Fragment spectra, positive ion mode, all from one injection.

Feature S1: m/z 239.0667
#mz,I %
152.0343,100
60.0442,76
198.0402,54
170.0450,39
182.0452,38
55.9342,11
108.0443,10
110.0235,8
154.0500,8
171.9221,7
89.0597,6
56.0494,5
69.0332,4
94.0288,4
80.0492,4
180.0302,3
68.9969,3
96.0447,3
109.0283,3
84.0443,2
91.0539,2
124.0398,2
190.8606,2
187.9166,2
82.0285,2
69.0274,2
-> Tentative composition C10H11N2O5+. (p = 0.68). Elutes at 2.7 min.
Peak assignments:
- 56.0494 = C3H6N+
- 60.0442 = C2H6NO+
- 69.0332 = C4H5O+
- 94.0288 = C5H4NO+
- 108.0443 = C6H6NO+
- 110.0235 = C5H4NO2+
- 152.0343 = C7H6NO3+
- 154.0500 = C7H8NO3+
- 170.0450 = C7H8NO4+
- 182.0452 = C8H8NO4+
- 198.0402 = C8H8NO5+

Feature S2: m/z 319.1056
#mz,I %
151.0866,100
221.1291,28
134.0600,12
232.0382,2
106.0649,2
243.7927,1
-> Formula candidates: C12H20N2O6P+ 0.51. If right, neutral C12H19N2O6P, [M+H]+. Under C12H20N2O6P+: fragments: 221.1291 C12H17N2O2+, 151.0866 C8H11N2O+, 134.0600 C8H8NO+. Precursor loses H3PO4 to 221.1291. Elutes at 2.7 min.

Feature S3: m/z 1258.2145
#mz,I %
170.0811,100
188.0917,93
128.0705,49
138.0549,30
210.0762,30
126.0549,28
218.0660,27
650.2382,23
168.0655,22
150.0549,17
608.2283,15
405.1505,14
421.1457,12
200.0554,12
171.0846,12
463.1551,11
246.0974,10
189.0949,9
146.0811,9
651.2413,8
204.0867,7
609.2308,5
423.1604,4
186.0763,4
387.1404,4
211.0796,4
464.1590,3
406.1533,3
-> By mass alone: 170.0811 C8H12NO3+, 168.0655 C8H10NO3+, 146.0811 C6H12NO3+, 138.0549 C7H8NO2+, 128.0705 C6H10NO2+, 126.0549 C6H8NO2+. Elutes at 2.7 min.

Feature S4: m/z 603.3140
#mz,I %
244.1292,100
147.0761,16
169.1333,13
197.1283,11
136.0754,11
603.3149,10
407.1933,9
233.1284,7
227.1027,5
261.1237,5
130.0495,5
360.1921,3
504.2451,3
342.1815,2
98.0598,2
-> [M+H]+ of C29H42N6O8; probably CC(C)C(N)C(=O)N1CCCC1C(=O)NC(Cc1ccc(O)cc1)C(=O)N1CCCC1C(=O)NC(CCC(N)=O)C(=O)O or a near isomer. (p = 0.78). Elutes at 2.7 min.
Peak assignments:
- 130.0495 = C5H8NO3+
- 136.0754 = C8H10NO+
- 147.0761 = C5H11N2O3+
- 169.1333 = C9H17N2O+
- 197.1283 = C10H17N2O2+
- 227.1027 = C10H15N2O4+
- 233.1284 = C13H17N2O2+
- 244.1292 = C10H18N3O4+
- 261.1237 = C14H17N2O3+
- 407.1933 = C19H27N4O6+
- 603.3149 = C29H43N6O8+ (precursor)
Possible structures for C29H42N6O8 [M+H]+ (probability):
- CC(C)C(N)C(=O)N1CCCC1C(=O)NC(Cc1ccc(O)cc1)C(=O)N1CCCC1C(=O)NC(CCC(N)=O)C(=O)O 0.78
- other 0.22

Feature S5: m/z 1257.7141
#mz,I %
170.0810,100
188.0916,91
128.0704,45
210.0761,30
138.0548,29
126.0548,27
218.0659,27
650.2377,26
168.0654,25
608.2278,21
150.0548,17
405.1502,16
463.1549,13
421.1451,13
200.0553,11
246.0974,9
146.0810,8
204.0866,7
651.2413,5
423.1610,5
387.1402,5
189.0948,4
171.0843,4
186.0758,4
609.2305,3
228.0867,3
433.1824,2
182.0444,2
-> By mass alone: 170.0810 C8H12NO3+, 168.0654 C8H10NO3+, 146.0810 C6H12NO3+, 138.0548 C7H8NO2+, 128.0704 C6H10NO2+, 126.0548 C6H8NO2+. Elutes at 2.7 min.

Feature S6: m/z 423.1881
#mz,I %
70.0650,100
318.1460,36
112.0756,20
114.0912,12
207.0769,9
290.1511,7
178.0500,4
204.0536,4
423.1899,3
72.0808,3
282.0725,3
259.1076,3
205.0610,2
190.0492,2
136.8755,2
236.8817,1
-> Formula candidates: C19H27N4O7+ 0.27. By mass alone: 114.0912 C6H12NO+, 112.0756 C6H10NO+, 70.0650 C4H8N+. Often a marker: 70.0650 (proline immonium); isomers are possible. Elutes at 2.7 min.

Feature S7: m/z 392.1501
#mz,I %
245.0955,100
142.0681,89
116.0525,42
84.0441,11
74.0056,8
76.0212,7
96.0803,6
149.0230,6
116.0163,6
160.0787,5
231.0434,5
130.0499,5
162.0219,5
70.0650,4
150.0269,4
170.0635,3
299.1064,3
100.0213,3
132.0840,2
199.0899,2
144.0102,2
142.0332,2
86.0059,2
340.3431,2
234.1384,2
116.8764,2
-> By mass alone: 130.0499 C5H8NO3+, 96.0803 C6H10N+, 84.0441 C4H6NO+. Elutes at 2.9 min.

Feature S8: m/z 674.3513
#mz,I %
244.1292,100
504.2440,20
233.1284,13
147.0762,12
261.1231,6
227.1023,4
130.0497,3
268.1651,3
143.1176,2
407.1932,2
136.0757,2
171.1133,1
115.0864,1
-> Tentatively CC(N)C(=O)NC(C(=O)N1CCCC1C(=O)NC(Cc1ccc(O)cc1)C(=O)N1CCCC1C(=O)NC(CCC(N)=O)C(=O)O)C(C)C or a related isomer (C32H47N7O9, [M+H]+). (p = 0.52). Elutes at 3.0 min.
Peak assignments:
- 147.0762 = C5H11N2O3+
- 227.1023 = C10H15N2O4+
- 233.1284 = C13H17N2O2+
- 244.1292 = C10H18N3O4+
- 261.1231 = C14H17N2O3+
- 504.2440 = C24H34N5O7+
Possible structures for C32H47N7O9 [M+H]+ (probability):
- CC(N)C(=O)NC(C(=O)N1CCCC1C(=O)NC(Cc1ccc(O)cc1)C(=O)N1CCCC1C(=O)NC(CCC(N)=O)C(=O)O)C(C)C 0.52
- other 0.48

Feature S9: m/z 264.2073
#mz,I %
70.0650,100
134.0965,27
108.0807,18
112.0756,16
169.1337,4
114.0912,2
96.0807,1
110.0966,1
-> C15H26N3O+; most likely C15H25N3O as [M+H]+. No structure assigned. (p = 0.73). Elutes at 3.0 min.
Peak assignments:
- 70.0650 = C4H8N+
- 108.0807 = C7H10N+
- 112.0756 = C6H10NO+
- 134.0965 = C9H12N+

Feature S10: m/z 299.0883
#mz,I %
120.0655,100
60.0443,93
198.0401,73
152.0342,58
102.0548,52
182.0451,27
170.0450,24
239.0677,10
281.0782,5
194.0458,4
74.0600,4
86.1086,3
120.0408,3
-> Tentative composition C12H15N2O7+. (p = 0.69). Elutes at 3.0 min.
Peak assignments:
- 60.0443 = C2H6NO+
- 102.0548 = C4H8NO2+
- 120.0655 = C4H10NO3+
- 152.0342 = C7H6NO3+
- 170.0450 = C7H8NO4+
- 182.0451 = C8H8NO4+
- 198.0401 = C8H8NO5+

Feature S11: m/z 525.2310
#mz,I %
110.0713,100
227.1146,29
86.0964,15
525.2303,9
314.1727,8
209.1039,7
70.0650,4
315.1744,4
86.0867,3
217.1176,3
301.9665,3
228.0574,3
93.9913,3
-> C22H33N6O9+; most likely C22H32N6O9 as [M+H]+. No structure assigned. Class: Polypeptides. (p = 0.73). Elutes at 3.1 min.
Peak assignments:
- 70.0650 = C4H8N+
- 86.0964 = C5H12N+
- 110.0713 = C5H8N3+
- 209.1039 = C9H13N4O2+
- 227.1146 = C9H15N4O3+
- 525.2303 = C22H33N6O9+ (precursor)

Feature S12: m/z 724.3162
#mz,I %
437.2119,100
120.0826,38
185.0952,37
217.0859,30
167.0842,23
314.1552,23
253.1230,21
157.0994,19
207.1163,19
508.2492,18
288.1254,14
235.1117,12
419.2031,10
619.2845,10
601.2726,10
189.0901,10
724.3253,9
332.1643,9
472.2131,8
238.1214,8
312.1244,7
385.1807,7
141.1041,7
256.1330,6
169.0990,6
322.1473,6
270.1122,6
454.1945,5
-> C31H46N7O13+; most likely C31H45N7O13 as [M+H]+. No structure assigned. A better scan would help confirm this. (p = 0.84). Elutes at 3.1 min.
Peak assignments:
- 185.0952 = C13H13O+
- 189.0901 = C12H13O2+
- 207.1163 = C16H15+
- 217.0859 = C13H13O3+
- 235.1117 = C17H15O+
- 253.1230 = C17H17O2+
- 256.1330 = C16H18NO2+
- 270.1122 = C16H16NO3+
- 312.1244 = C19H14N5+
- 314.1552 = C10H24N3O8+
- 322.1473 = C9H20N7O6+
- 332.1643 = C22H22NO2+
- 619.2845 = C29H41N5O10+•

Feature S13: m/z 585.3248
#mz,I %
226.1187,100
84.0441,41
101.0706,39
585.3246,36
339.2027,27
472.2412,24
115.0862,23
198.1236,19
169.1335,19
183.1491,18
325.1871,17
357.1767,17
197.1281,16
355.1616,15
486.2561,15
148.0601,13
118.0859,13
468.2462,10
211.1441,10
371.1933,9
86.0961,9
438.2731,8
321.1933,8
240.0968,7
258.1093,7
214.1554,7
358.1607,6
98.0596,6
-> Tentatively CC(C)CC(NC(=O)C(CCC(N)=O)NC(=O)C1CCCN1C(=O)C(N)C(C)C)C(=O)NC(CCC(=O)O)C(=O)O or a related isomer (C26H44N6O9, [M+H]+). (p = 0.52). Elutes at 3.2 min.
Peak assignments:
- 84.0441 = C4H6NO+
- 86.0961 = C5H12N+
- 98.0596 = C5H8NO+
- 101.0706 = C4H9N2O+
- 115.0862 = C5H11N2O+
- 118.0859 = C5H12NO2+
- 148.0601 = C5H10NO4+
- 169.1335 = C9H17N2O+
- 183.1491 = C10H19N2O+
- 197.1281 = C10H17N2O2+
- 198.1236 = C9H16N3O2+
- 211.1441 = C11H19N2O2+
- 214.1554 = C10H20N3O2+
- 226.1187 = C10H16N3O3+
- 240.0968 = C10H14N3O4+
- 325.1871 = C15H25N4O4+
- 339.2027 = C16H27N4O4+
- 355.1616 = C15H23N4O6+
- 357.1767 = C15H25N4O6+
- 358.1607 = C15H24N3O7+
- 486.2561 = C21H36N5O8+
- 585.3246 = C26H45N6O9+ (precursor)
Possible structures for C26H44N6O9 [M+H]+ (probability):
- CC(C)CC(NC(=O)C(CCC(N)=O)NC(=O)C1CCCN1C(=O)C(N)C(C)C)C(=O)NC(CCC(=O)O)C(=O)O 0.22
- CCC(C)C(NC(=O)C(CCC(N)=O)NC(=O)C1CCCN1C(=O)C(N)C(C)C)C(=O)NC(CCC(=O)O)C(=O)O (in silico) 0.04
- other 0.74

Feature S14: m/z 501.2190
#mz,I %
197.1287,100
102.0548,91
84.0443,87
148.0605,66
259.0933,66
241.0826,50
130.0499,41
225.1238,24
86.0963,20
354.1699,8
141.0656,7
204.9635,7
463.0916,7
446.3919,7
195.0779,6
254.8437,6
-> C21H33N4O10+; most likely C21H32N4O10 as [M+H]+. No structure assigned. (p = 0.87). Elutes at 3.2 min.
Peak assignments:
- 84.0443 = C4H6NO+
- 86.0963 = C5H12N+
- 102.0548 = C4H8NO2+
- 130.0499 = C5H8NO3+
- 141.0656 = C6H9N2O2+
- 148.0605 = C5H10NO4+
- 197.1287 = C10H17N2O2+
- 225.1238 = C11H17N2O3+
- 241.0826 = C10H13N2O5+
- 259.0933 = C10H15N2O6+
Possible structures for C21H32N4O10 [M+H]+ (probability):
- CC(C)CC(NC(=O)C1CCC(=O)N1)C(=O)NC(CCC(=O)O)C(=O)NC(CCC(=O)O)C(=O)O (in silico) 0.13
- CCC(C)C(NC(=O)C1CCC(=O)N1)C(=O)NC(CCC(=O)O)C(=O)NC(CCC(=O)O)C(=O)O (in silico) 0.05
- other 0.82

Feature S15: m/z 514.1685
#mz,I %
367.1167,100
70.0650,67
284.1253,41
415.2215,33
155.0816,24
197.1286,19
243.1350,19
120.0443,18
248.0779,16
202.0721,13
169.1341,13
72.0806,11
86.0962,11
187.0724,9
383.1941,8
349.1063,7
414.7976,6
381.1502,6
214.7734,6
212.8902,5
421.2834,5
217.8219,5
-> Tentative composition C22H24N7O8+. (p = 0.51). Elutes at 3.2 min.
Peak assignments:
- 70.0650 = C4H8N+
- 72.0806 = C4H10N+
- 86.0962 = C5H12N+
- 120.0443 = C7H6NO+
- 155.0816 = C7H11N2O2+
- 169.1341 = C9H17N2O+
- 187.0724 = C8H7N6+
- 197.1286 = C10H17N2O2+
- 202.0721 = C9H8N5O+
- 243.1350 = C12H15N6+
- 248.0779 = C10H10N5O3+
- 284.1253 = C13H14N7O+
Possible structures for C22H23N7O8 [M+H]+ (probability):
- CC(O)C(=O)Nc1nc2ncc(CNc3ccc(C(=O)NC(CCC(=O)O)C(=O)O)cc3)nc2c(=O)[nH]1 (in silico) 0.09
- CC(Nc1nc2ncc(CNc3ccc(C(=O)NC(CCC(=O)O)C(=O)O)cc3)nc2c(=O)[nH]1)C(=O)O 0.03
- other 0.88

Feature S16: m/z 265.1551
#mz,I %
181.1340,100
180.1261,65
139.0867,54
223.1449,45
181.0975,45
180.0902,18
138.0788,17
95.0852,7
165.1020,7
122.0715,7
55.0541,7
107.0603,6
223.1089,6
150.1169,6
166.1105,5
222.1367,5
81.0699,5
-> Tentative composition C14H21N2O3+. (p = 0.70). Elutes at 3.2 min.
Peak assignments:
- 55.0541 = C4H7+
- 81.0699 = C6H9+
- 95.0852 = C7H11+
- 107.0603 = C6H7N2+
- 138.0788 = C7H10N2O+•
- 139.0867 = C7H11N2O+
- 165.1020 = C9H13N2O+
- 180.0902 = C9H12N2O2+•
- 180.1261 = C10H16N2O+•
- 181.0975 = C9H13N2O2+
- 181.1340 = C10H17N2O+
- 223.1449 = C12H19N2O2+

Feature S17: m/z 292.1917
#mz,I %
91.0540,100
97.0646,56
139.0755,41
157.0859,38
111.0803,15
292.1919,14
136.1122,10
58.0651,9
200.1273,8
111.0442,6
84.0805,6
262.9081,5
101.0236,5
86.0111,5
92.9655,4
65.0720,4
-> Tentative composition C17H26NO3+. Class: Benzene and substituted derivatives. (p = 0.88). Elutes at 3.3 min.
Peak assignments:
- 58.0651 = C3H8N+
- 84.0805 = C5H10N+
- 91.0540 = C7H7+
- 97.0646 = C6H9O+
- 101.0236 = C4H5O3+
- 111.0442 = C6H7O2+
- 111.0803 = C7H11O+
- 136.1122 = C9H14N+
- 139.0755 = C8H11O2+
- 157.0859 = C8H13O3+
- 200.1273 = C10H18NO3+
- 292.1919 = C17H26NO3+ (precursor)

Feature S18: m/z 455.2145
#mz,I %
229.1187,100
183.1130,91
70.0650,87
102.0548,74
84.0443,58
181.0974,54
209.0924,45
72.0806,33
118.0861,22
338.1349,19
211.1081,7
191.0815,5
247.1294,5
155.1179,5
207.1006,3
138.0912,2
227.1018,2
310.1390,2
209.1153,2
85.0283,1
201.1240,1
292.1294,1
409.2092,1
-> C20H31N4O8+; most likely C20H30N4O8 as [M+H]+. No structure assigned. (p = 0.87). Elutes at 3.3 min.
Peak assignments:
- 70.0650 = C4H8N+
- 72.0806 = C4H10N+
- 84.0443 = C4H6NO+
- 102.0548 = C4H8NO2+
- 118.0861 = C5H12NO2+
- 155.1179 = C8H15N2O+
- 181.0974 = C9H13N2O2+
- 183.1130 = C9H15N2O2+
- 191.0815 = C10H11N2O2+
- 209.0924 = C10H13N2O3+
- 211.1081 = C10H15N2O3+
- 229.1187 = C10H17N2O4+
- 247.1294 = C10H19N2O5+
- 338.1349 = C15H20N3O6+
Possible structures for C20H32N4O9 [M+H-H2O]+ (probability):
- CC(C)C(NC(=O)C(CCC(=O)O)NC(=O)C1CCCN1C(=O)C(N)CCC(=O)O)C(=O)O (in silico) 0.10
- other 0.90

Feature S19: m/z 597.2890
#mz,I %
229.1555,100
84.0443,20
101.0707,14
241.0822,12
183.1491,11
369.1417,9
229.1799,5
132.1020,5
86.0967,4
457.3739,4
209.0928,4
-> C26H41N6O10+; most likely C26H40N6O10 as [M+H]+. No structure assigned. Elutes at 3.3 min.

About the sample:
Sample origin: Escherichia coli
Instrument: Orbitrap ID-X
Preparation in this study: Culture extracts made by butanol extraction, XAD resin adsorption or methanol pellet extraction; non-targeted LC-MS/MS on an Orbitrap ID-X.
Extract: methanol pellet extraction
Medium: M9
Method: Orbitrap ID-X LC-MS/MS
Dataset: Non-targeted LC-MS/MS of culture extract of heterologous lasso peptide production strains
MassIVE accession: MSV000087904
